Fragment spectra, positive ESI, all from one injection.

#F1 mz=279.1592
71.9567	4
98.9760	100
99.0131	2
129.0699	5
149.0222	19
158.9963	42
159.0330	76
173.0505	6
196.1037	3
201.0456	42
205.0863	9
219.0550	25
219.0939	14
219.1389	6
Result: Reads as calcium adduct ion (CaC10H27N2O4+). Estimated probability 0.73. RT 7.8 min.

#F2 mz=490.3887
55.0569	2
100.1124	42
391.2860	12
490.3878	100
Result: Best ion formula, uncertain: C30H52NO4+. A better scan would help confirm this. Estimated probability 0.80. RT 7.8 min.
Peaks:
- 100.1124 = C6H14N+
- 391.2860 = C24H39O4+ (C6H13N lost)
- 490.3878 = precursor

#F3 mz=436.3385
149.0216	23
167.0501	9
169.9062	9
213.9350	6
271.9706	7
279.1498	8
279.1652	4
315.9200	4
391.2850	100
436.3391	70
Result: Best ion formula, uncertain: C26H46NO4+. A better scan would help confirm this. Estimated probability 0.82. RT 7.6 min.
Peaks:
- 167.0501 = C12H7O+
- 391.2850 = C24H39O4+ (C2H7N lost)
- 436.3391 = precursor

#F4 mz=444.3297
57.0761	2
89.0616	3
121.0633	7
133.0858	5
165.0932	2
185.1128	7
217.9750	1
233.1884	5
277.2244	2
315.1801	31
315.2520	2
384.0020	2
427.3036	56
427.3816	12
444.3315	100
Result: Tentatively CC(C)(C)CC(C)(C)c1ccc(OCCOCCOCCOCCOCCO)cc1 or a related isomer (C24H42O6, [M+NH4]+). Likely class: Benzene and substituted derivatives. Estimated probability 0.52. RT 7.7 min.
Peaks:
- 233.1884 = C16H25O+
- 315.1801 = C16H27O6+
- 427.3036 = C24H43O6+ (NH3 lost)
- 444.3315 = precursor
Possible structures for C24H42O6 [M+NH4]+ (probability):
- CC(C)(C)CC(C)(C)c1ccc(OCCOCCOCCOCCOCCO)cc1 (44%)
- not listed (56%)

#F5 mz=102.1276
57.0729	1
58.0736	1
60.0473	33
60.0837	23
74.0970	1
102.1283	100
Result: Best ion formula, uncertain: C6H16N+. RT 7.8 min.

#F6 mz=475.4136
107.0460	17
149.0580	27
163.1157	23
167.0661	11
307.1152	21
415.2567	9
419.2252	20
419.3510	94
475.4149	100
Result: The ion is C31H55O3+. A better scan would help confirm this. RT 8.2 min.

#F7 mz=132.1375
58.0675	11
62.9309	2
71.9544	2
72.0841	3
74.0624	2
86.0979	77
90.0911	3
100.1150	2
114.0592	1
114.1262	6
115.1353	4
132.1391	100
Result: Best ion formula, uncertain: C7H18NO+. A better scan would help confirm this. RT 7.9 min.

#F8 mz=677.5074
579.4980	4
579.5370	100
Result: Best ion formula, uncertain: C37H74O8P+. This ion alone may not settle the call. Estimated probability 0.62. RT 7.8 min.
Peaks:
- 579.5370 = C37H71O4+ (H3PO4 lost)

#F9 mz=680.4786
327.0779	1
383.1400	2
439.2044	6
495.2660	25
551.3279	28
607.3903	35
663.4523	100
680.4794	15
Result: [M+NH4]+ of C42H63O4P, probably Tris(2,4-di-tert-butylphenyl)phosphate, CC(C)(C)c1ccc(OP(=O)(Oc2ccc(C(C)(C)C)cc2C(C)(C)C)Oc2ccc(C(C)(C)C)cc2C(C)(C)C)c(C(C)(C)C)c1. Likely class: Organic phosphoric acids and derivatives. Estimated probability 0.73. RT 7.6 min.
Peaks:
- 439.2044 = C26H32O4P+
- 495.2660 = C30H40O4P+
- 551.3279 = C34H48O4P+
- 607.3903 = C38H56O4P+ (C4H11N lost)
- 663.4523 = C42H64O4P+ (NH3 lost)
- 680.4794 = precursor
Possible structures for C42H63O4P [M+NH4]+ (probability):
- Tris(2,4-di-tert-butylphenyl)phosphate, CC(C)(C)c1ccc(OP(=O)(Oc2ccc(C(C)(C)C)cc2C(C)(C)C)Oc2ccc(C(C)(C)C)cc2C(C)(C)C)c(C(C)(C)C)c1 (73%)
- tris(3,5-ditert-butylphenyl) phosphate, CC(C)(C)c1cc(OP(=O)(Oc2cc(C(C)(C)C)cc(C(C)(C)C)c2)Oc2cc(C(C)(C)C)cc(C(C)(C)C)c2)cc(C(C)(C)C)c1 (4%)
- not listed (23%)

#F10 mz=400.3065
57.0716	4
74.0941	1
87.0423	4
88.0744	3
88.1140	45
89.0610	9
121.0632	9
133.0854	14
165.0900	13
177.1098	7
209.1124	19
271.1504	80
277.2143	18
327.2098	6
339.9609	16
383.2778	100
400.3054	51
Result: Best ion formula, uncertain: C22H42NO5+. A better scan would help confirm this. RT 7.9 min.

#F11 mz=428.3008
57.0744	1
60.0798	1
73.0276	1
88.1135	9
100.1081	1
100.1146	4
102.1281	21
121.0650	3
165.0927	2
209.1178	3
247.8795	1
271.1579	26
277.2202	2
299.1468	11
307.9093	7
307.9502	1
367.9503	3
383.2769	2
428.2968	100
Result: Fragments with one fitting formula: 102.1281 C6H16N+. Formula candidates: C23H42NO6+ (40% of fragment height). RT 7.9 min.

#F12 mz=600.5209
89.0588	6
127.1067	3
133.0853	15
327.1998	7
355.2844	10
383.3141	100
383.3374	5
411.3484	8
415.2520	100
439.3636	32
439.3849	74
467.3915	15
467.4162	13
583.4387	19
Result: The ion is C35H70NO6+. RT 7.8 min.

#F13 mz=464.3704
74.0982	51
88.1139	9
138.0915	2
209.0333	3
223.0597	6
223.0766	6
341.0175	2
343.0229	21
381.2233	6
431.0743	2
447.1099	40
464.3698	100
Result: Best ion formula, uncertain: C28H50NO4+. A better scan would help confirm this. RT 8.0 min.

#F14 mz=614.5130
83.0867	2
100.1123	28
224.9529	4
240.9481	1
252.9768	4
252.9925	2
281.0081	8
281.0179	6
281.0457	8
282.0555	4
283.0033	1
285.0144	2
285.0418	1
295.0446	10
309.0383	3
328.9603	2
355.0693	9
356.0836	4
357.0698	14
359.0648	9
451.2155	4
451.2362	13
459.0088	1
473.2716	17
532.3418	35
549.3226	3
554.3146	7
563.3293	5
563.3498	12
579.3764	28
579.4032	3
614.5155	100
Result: Fragments with one fitting formula: 100.1123 C6H14N+, 83.0867 C6H11+. RT 7.6 min.

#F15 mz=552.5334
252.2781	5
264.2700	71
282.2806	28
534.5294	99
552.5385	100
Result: The ion is C35H70NO3+. RT 7.8 min.

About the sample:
Study design: Study of how chronic exercise training and an acute exercise session affect metabolic risk factors and adipose tissue in overweight adults. Adipose tissue was sampled before and one hour after a 1 h exercise session. Pooled plasma, lipid standards and experiment pools serve as controls.
Run details: method: QTOF positive mode; run type: standard; material: lipid standards
Title: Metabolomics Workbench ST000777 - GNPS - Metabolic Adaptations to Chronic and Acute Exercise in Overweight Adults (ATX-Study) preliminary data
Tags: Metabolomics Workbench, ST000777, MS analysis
